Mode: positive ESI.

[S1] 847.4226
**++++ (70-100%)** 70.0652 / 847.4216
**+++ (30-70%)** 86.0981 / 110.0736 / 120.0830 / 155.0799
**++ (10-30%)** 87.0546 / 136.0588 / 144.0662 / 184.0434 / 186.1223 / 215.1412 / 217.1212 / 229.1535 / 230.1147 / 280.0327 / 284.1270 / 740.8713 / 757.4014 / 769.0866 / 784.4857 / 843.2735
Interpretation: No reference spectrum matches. Formula: undetermined. Fragments with one fitting formula: 144.0662 C6H10NO3+, 70.0652 C4H8N+. Retention 632 s.

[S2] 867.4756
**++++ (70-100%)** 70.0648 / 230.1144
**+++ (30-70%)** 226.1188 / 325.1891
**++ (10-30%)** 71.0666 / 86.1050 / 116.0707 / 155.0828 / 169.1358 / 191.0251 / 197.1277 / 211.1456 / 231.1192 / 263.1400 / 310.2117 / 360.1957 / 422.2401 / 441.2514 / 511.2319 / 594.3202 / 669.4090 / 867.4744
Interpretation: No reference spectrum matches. Formula: undetermined. Fragments with one fitting formula: 116.0707 C5H10NO2+, 70.0648 C4H8N+. Retention 633 s.

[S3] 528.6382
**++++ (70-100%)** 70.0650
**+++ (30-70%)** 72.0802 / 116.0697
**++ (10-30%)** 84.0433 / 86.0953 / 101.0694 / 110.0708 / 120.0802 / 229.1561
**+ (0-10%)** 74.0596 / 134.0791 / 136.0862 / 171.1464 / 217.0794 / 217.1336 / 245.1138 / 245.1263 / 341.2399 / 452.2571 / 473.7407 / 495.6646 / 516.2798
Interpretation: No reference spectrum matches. Formula: undetermined. Fragments with one fitting formula: 110.0708 C5H8N3+, 74.0596 C3H8NO+, 70.0650 C4H8N+. Retention 626 s.

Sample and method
Species: Pseudomonas aeruginosa
Mass spectrometer: timsTOF Pro
Strain: isolate CH2706
Time: grown to OD600 about 2
Method: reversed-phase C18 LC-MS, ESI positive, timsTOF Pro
Medium: LB medium
Material: bacterial cell pellet
Extract: methanol
Dataset: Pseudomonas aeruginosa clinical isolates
